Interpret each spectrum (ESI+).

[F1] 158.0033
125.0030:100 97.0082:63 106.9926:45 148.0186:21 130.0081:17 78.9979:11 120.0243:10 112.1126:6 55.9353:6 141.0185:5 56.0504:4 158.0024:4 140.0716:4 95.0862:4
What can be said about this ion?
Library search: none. No formula scored well. Losses from the precursor: CO to 130.0081. Retention 642 s.

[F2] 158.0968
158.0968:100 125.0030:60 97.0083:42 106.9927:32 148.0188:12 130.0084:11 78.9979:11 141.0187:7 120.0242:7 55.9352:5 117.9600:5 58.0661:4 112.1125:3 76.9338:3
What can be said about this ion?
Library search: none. No formula scored well. Fragments with one fitting formula: 58.0661 C3H8N+. Retention 645 s.

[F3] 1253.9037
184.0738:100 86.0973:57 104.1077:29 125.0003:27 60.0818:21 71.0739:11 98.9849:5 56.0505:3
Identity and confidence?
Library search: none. No formula scored well. Fragments with one fitting formula: 104.1077 C5H14NO+, 86.0973 C5H12N+, 60.0818 C3H10N+. Possible markers: 104.1077 (choline). Retention 648 s.

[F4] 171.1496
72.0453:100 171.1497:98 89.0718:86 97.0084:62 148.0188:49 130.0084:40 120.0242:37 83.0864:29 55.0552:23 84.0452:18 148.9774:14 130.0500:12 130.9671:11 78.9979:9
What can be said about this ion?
Ion C9H19N2O+, likely [M+H]+ of C9H18N2O; structure open. Retention 643 s.
Annotated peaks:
  55.0552 = C4H7+
  72.0453 = C3H6NO+ loss of C6H13N
  83.0864 = C6H11+ loss of C3H8N2O
  84.0452 = C4H6NO+ loss of C5H13N
  89.0718 = C3H9N2O+ loss of C6H10
  171.1497 = C9H19N2O+ precursor
Possible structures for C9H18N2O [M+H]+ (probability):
  3-Cyclohexyl-1,1-dimethylurea, CN(C)C(=O)NC1CCCCC1, p=43%
  none of these, p=57%

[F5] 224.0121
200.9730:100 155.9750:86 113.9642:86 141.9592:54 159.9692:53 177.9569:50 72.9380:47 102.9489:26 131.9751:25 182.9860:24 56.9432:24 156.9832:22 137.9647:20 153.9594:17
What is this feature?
Reads as inorganic or metal-containing ion. Retention 635 s.

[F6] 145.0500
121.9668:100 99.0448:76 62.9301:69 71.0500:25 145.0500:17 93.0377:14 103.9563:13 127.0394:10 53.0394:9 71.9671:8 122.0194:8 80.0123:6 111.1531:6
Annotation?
Composition C6H9O4+; not identified further. Some main peaks are unassigned, so the spectrum may be mixed. Retention 643 s.

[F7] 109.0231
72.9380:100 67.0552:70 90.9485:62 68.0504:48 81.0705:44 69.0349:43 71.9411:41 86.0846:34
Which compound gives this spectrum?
Reads as inorganic or metal-containing ion. This scan alone may not settle the call. Retention 642 s.

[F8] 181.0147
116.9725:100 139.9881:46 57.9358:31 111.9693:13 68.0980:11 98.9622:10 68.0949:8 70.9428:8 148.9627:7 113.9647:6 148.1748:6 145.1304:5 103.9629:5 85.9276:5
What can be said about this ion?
Reads as inorganic or metal-containing ion. Retention 648 s.

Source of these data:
Organism: Mus musculus
Instrument: Q Exactive
Preparation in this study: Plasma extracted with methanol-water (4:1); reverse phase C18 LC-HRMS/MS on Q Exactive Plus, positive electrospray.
This injection: material: blood plasma; treatment: antibiotics; strain: C57Bl/6j; method: C18 positive, Q Exactive Plus; health: healthy; extract: methanol-water (4:1)
Study: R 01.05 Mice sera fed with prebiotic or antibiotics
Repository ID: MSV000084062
